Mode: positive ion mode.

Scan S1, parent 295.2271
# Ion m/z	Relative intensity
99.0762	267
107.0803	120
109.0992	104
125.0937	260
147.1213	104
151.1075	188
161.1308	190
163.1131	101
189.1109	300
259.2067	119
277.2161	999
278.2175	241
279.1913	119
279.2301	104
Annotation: Composition C18H31O3+; not identified further. Elutes at 3.9 min.

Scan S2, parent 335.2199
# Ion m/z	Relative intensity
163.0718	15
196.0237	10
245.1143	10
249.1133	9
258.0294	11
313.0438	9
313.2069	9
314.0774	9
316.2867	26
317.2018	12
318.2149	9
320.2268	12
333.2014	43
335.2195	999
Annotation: Ion formula probably C18H32NaO4+. A better scan would help confirm this. Elutes at 3.9 min.

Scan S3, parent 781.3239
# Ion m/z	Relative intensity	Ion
187.1026	21
217.1251	22
339.1972	27
369.1446	22
421.2090	21
435.2247	22	C20H35O10+
661.2827	50
721.3052	102
722.3029	41
723.3288	41
778.4732	25
779.3998	27
779.4736	28
781.3246	999	C36H54NaO17+ precursor
Annotation: Ion formula probably C36H54NaO17+. Elutes at 3.9 min.

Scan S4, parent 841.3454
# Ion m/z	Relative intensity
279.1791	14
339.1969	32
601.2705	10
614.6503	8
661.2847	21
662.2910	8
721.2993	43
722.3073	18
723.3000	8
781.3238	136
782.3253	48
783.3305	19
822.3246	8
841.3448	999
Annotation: Mass differences fit C2H4O2 to 781.3238, C6H12O6 to 661.2847. Formula: undetermined. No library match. Elutes at 3.9 min.

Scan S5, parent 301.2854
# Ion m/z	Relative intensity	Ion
240.2321	999	C15H30NO+
241.2355	178
301.2856	412	C17H37N2O2+ precursor
Annotation: [M+H]+ of C17H36N2O2; probably lauramidopropyl dimethylamine oxide, CCCCCCCCCCCC(=O)NCCC[N+](C)(C)[O-] or a near isomer. Class: Fatty Acyls. Elutes at 3.8 min.
Candidates for C17H36N2O2 [M+H]+, with the chance of each: lauramidopropyl dimethylamine oxide, CCCCCCCCCCCC(=O)NCCC[N+](C)(C)[O-] 0.76; none of these 0.24

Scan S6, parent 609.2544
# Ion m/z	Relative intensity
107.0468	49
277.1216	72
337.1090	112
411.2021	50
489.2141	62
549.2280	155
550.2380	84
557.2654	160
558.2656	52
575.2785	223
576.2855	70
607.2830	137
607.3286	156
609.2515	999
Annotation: Ion formula probably C28H42NaO13+. A better scan would help confirm this. Elutes at 3.7 min.

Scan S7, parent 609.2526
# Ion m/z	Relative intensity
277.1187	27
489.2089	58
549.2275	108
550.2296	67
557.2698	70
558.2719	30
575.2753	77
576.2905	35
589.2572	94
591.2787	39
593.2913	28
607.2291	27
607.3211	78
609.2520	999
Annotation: Ion formula probably C28H42NaO13+. A better scan would help confirm this. Elutes at 3.7 min.

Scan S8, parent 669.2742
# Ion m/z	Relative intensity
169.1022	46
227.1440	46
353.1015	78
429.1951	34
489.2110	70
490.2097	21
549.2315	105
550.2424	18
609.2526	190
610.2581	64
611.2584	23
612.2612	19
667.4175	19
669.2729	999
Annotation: Mass differences fit C2H4O2 to 609.2526, C6H12O6 to 489.2110. Formula: undetermined. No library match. Elutes at 3.8 min.

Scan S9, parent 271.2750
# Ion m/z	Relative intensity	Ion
81.0663	43
183.1763	61
240.2328	999	C15H30NO+
241.2356	227
254.2492	123	C16H32NO+
255.2606	44
271.2747	856	C16H35N2O+ precursor
Annotation: Tentatively putrescine-C12:0, CCCCCCCCCCCC(=O)NCCCCN or a related isomer (C16H34N2O, [M+H]+). A better scan would help confirm this. Elutes at 3.7 min.

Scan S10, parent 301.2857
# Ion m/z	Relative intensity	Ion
240.2324	999	C15H30NO+
241.2357	181
301.2860	428	C17H37N2O2+ precursor
Annotation: Tentatively lauramidopropyl dimethylamine oxide, CCCCCCCCCCCC(=O)NCCC[N+](C)(C)[O-] or a related isomer (C17H36N2O2, [M+H]+). Elutes at 3.8 min.
Candidates for C17H36N2O2 [M+H]+, with the chance of each: lauramidopropyl dimethylamine oxide, CCCCCCCCCCCC(=O)NCCC[N+](C)(C)[O-] 0.65; none of these 0.35

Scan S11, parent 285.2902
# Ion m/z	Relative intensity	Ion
240.2322	979	C15H30NO+
241.2352	114
285.2905	999	C17H37N2O+ precursor
Annotation: [M+H]+ of C17H36N2O; probably N-[3-(Dimethylamino)propyl]dodecanamide, CCCCCCCCCCCC(=O)NCCCN(C)C or a near isomer. Class: Fatty Acyls. Elutes at 3.8 min.
Candidates for C17H36N2O [M+H]+, with the chance of each: N-[3-(Dimethylamino)propyl]dodecanamide, CCCCCCCCCCCC(=O)NCCCN(C)C 0.90; none of these 0.10

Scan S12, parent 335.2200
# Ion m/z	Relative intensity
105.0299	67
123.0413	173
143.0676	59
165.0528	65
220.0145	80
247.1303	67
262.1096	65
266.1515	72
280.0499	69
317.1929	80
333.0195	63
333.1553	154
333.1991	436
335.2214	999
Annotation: Ion formula probably C20H31O4+. A better scan would help confirm this. Elutes at 3.8 min.

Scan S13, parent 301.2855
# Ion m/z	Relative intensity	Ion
240.2323	999	C15H30NO+
241.2354	176
301.2856	410	C17H37N2O2+ precursor
Annotation: [M+H]+ of C17H36N2O2; probably lauramidopropyl dimethylamine oxide, CCCCCCCCCCCC(=O)NCCC[N+](C)(C)[O-] or a near isomer. Class: Fatty Acyls. Elutes at 3.8 min.
Candidates for C17H36N2O2 [M+H]+, with the chance of each: lauramidopropyl dimethylamine oxide, CCCCCCCCCCCC(=O)NCCC[N+](C)(C)[O-] 0.76; none of these 0.24

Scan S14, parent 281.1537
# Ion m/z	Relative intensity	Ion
169.0514	75
195.0754	101
197.0593	170	C13H9O2+
199.0779	164
205.0624	81
211.0753	896	C14H11O2+
212.0794	222
221.0911	78
225.0535	89
225.0902	702	C15H13O2+
239.1062	222	C16H15O2+
270.1404	109
279.1564	147
281.1538	999	C19H21O2+ precursor
Annotation: Likely formula C19H20O2 ([M+H]+, ion C19H21O2+). Elutes at 3.6 min.
Candidates for C19H20O2 [M+H]+, with the chance of each: 4-O-Methylhonokiol, C=CCc1ccc(O)c(-c2ccc(OC)c(CC=C)c2)c1 0.34; 2-(4-hydroxy-3-propylphenyl)-4-prop-2-enylbenzaldehyde, C=CCc1ccc(C=O)c(-c2ccc(O)c(CCC)c2)c1 0.07; [1,1'-Biphenyl]-4-ol, 2'-methoxy-3,5'-di-2-propenyl-, C=CCc1ccc(OC)c(-c2ccc(O)c(CC=C)c2)c1 0.04; 2-(2-methoxy-5-prop-2-enylphenyl)-4-prop-2-enylphenol, C=CCc1ccc(O)c(-c2cc(CC=C)ccc2OC)c1 0.04; 4-(4-methoxy-3-prop-2-enylphenyl)-2-prop-2-enylphenol, C=CCc1cc(-c2ccc(OC)c(CC=C)c2)ccc1O 0.04; none of these 0.47

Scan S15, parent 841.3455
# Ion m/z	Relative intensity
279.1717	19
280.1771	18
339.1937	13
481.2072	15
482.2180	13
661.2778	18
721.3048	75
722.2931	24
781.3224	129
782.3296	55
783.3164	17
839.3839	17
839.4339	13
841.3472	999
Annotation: Mass differences fit C2H4O2 to 781.3224, C6H12O6 to 661.2778. Formula: undetermined. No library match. Elutes at 4.0 min.

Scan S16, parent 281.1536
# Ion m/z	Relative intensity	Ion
107.0458	172
117.0669	197
133.0625	471	C9H9O+
171.1141	94
187.1127	142	C13H15O+
197.0579	106	C13H9O2+
199.0733	232	C13H11O2+
211.0736	651	C14H11O2+
212.0771	204
213.0899	205	C14H13O2+
225.0908	280	C15H13O2+
226.0939	98
239.1045	291	C16H15O2+
281.1534	999	C19H21O2+ precursor
Annotation: Likely formula C19H20O2 ([M+H]+, ion C19H21O2+). Elutes at 3.7 min.
Candidates for C19H20O2 [M+H]+, with the chance of each: Oc1ccc2cc1Oc1ccc(cc1)CCCC=CCC2 0.46; none of these 0.54

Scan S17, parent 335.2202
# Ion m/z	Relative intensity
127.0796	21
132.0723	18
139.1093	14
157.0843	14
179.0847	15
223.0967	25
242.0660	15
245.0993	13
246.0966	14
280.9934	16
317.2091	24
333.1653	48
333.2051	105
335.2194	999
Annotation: Ion formula probably C20H31O4+. A better scan would help confirm this. Elutes at 3.9 min.

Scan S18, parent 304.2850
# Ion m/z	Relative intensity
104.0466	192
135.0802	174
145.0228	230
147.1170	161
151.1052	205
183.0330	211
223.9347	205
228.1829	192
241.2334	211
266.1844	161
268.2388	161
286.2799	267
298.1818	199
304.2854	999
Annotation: Ion formula probably C17H38NO3+. A better scan would help confirm this. Elutes at 4.0 min.

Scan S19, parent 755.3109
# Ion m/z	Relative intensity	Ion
253.1565	17
313.1837	16	C13H29O8+
314.1846	11
316.2890	11
409.2542	14
515.2226	17	C26H36NaO9+
575.2485	10
635.2707	42
636.2727	20
695.2889	133
696.2899	62
697.3006	19
753.4007	14
755.3103	999	C34H52NaO17+ precursor
Annotation: Ion formula probably C34H52NaO17+. Elutes at 3.8 min.

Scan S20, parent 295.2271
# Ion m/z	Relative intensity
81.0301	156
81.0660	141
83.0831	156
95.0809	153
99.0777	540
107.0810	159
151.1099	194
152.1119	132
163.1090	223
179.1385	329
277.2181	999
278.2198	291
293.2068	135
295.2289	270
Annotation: Composition C18H31O3+; not identified further. Some main peaks are unassigned, so the spectrum may be mixed. Elutes at 3.9 min.

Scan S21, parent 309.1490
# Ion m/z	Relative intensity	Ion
107.0457	48
133.0613	58
137.0569	129
147.0420	54	C9H7O2+
147.0783	47	C10H11O+
161.0577	112	C10H9O2+
162.0662	122
163.0728	58
185.0950	58	C13H13O+
229.0846	53	C14H13O3+
235.0743	78	C16H11O2+
267.1022	82	C17H15O3+
277.1221	89	C19H17O2+
309.1486	999	C20H21O3+ precursor
Annotation: Likely formula C20H20O3 ([M+H]+, ion C20H21O3+). Elutes at 3.8 min.

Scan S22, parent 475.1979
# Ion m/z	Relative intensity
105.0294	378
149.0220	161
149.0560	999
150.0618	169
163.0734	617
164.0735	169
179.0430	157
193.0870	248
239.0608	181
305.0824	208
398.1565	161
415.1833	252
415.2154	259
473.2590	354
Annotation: Ion formula probably C25H31O9+. A better scan would help confirm this. Elutes at 4.0 min.

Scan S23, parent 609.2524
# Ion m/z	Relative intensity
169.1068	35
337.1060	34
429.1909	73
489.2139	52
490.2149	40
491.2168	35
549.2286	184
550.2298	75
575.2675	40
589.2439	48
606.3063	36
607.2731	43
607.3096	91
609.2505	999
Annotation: Ion formula probably C28H42NaO13+. A better scan would help confirm this. Elutes at 3.7 min.

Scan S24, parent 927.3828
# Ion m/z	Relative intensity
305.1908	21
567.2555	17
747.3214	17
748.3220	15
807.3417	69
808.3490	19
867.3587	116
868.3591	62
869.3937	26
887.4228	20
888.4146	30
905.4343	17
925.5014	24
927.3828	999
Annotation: Mass differences fit C2H4O2 to 867.3587, C6H12O6 to 747.3214. Formula: undetermined. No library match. Elutes at 4.0 min.

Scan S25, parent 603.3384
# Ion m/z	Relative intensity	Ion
189.1093	90	C9H17O4+
227.1268	420	C12H19O4+
335.2185	61	C20H31O4+
365.1349	62
379.2058	56	C21H31O6+
397.2219	541	C21H33O7+
398.2274	78
415.2350	999	C21H35O8+
416.2384	300
567.3132	381	C30H47O10+
568.3203	131
585.3296	364	C30H49O11+
586.3303	97
601.3416	60
Annotation: Ion formula probably C30H51O12+. Elutes at 4.0 min.

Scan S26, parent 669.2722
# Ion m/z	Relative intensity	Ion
169.1009	18	C13H13+
227.1374	19	C14H20NaO+
287.1634	18
337.1068	172
338.1078	28
353.0993	166
354.0980	27
489.2103	23	C24H34NaO9+
549.2331	66
550.2296	26
609.2510	141
610.2557	35
667.3297	26
669.2723	999	C30H46NaO15+ precursor
Annotation: Ion formula probably C30H46NaO15+. Elutes at 3.7 min.

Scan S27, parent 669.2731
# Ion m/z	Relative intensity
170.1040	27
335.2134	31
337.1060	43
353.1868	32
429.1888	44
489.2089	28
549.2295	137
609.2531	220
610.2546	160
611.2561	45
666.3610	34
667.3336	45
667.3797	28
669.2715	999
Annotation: Mass differences fit C2H4O2 to 609.2531, C6H12O6 to 489.2089. Formula: undetermined. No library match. Elutes at 3.7 min.

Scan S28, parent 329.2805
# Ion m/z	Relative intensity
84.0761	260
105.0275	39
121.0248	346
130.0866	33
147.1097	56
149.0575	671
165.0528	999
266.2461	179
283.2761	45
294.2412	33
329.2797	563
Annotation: Composition C18H37N2O3+; not identified further. Some main peaks are unassigned, so the spectrum may be mixed. Elutes at 3.7 min.

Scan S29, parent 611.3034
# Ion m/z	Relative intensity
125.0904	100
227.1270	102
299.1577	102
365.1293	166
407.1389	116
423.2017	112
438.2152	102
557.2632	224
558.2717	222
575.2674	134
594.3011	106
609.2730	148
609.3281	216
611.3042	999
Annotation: Composition C29H48NaO12+; not identified further. This ion alone may not settle the call. Elutes at 3.9 min.

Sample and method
Sample origin: Homo sapiens
Acquired on: maXis
Study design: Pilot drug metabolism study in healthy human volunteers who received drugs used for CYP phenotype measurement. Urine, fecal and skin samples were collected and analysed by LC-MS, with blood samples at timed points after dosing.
This injection: material: skin; clinical group: healthy
Study: DrugMetabolism
